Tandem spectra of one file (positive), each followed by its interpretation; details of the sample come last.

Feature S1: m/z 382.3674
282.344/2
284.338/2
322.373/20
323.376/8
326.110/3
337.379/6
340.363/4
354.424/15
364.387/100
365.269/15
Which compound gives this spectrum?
Tentative composition C24H48NO2+. This scan alone may not settle the call. Some main peaks are unassigned, so the spectrum may be mixed. Eluted at 2317 s.

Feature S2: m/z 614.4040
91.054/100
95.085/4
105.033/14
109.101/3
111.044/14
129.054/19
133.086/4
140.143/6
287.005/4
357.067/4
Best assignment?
C36H56NO7+; most likely C36H52O7 as [M+NH4]+. No structure assigned. Confidence 0.84. Eluted at 2295 s.
Chance of each structure for C36H52O7 [M+NH4]+: CCCCCCCCCCCCCCCC(=O)OCC(O)C1OC(c2ccccc2)OC2COC(c3ccccc3)OC21, p=0.18; CC(C)CCCCCCCCCCCCC(=O)OCC(O)C1OC(c2ccccc2)OC2COC(c3ccccc3)OC21, p=0.10; not listed, p=0.72
Fragment ions: 129.054: C6H9O3+; 111.044: C6H7O2+; 105.033: C7H5O+; 91.054: C7H7+

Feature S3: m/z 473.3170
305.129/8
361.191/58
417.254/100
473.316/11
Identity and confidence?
C29H46O3P+; most likely C29H45O3P as [M+H]+. No structure assigned. Likely class: Benzene and substituted derivatives. Confidence 0.70. Eluted at 2310 s.
Chance of each structure for C29H45O3P [M+H]+: CC(C)(C)c1ccc(OP(C)(=O)Oc2ccc(C(C)(C)C)cc2C(C)(C)C)c(C(C)(C)C)c1, p=0.30; bis(2,4-ditert-butylphenyl) methyl phosphite, COP(Oc1ccc(C(C)(C)C)cc1C(C)(C)C)Oc1ccc(C(C)(C)C)cc1C(C)(C)C, p=0.11; Cc1cc(C(C)(C)C)c(OP(O)Oc2ccc(C(C)(C)C)cc2C(C)(C)C)c(C(C)(C)C)c1, p=0.04; Cc1cc(C(C)(C)C)cc(C(C)(C)C)c1OP(O)Oc1ccc(C(C)(C)C)cc1C(C)(C)C, p=0.03; not listed, p=0.52
Fragment ions: 473.316: C29H46O3P+ (precursor); 417.254: C25H38O3P+ loss of C4H8; 361.191: C21H30O3P+; 305.129: C17H22O3P+

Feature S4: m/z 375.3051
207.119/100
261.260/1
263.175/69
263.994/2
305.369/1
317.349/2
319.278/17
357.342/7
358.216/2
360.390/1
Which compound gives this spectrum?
Tentative composition C28H39+. This scan alone may not settle the call. Some main peaks are unassigned, so the spectrum may be mixed. Eluted at 2322 s.

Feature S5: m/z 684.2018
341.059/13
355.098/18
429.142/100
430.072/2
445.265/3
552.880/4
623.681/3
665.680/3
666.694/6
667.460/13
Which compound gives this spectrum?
Likely siloxane background ion. This scan alone may not settle the call. Confidence 0.93. Eluted at 2320 s.

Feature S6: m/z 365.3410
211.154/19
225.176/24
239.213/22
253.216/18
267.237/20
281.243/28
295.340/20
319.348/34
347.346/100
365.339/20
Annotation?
Ion formula C24H45O2+; adduct and structure open. This scan alone may not settle the call. Some main peaks are unassigned, so the spectrum may be mixed. Eluted at 2297 s.

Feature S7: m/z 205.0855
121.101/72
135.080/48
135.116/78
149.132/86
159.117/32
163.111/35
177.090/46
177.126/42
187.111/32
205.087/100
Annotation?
Ion formula C12H13O3+; adduct and structure open. Eluted at 2300 s.

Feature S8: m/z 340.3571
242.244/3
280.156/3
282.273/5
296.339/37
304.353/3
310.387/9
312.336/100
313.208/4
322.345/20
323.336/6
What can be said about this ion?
Tentative composition C22H46NO+. Confidence 0.81. Eluted at 2313 s.
Fragment ions: 322.345: C22H44N+ loss of H2O

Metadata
Source: Homo sapiens
MS platform: LTQ Orbitrap Velos
This injection: material: primary lung fibroblasts; method: lipidomics LC-MS/MS, HSST3 column, positive mode; time: 36 h; treatment: mock infection (control)
Study: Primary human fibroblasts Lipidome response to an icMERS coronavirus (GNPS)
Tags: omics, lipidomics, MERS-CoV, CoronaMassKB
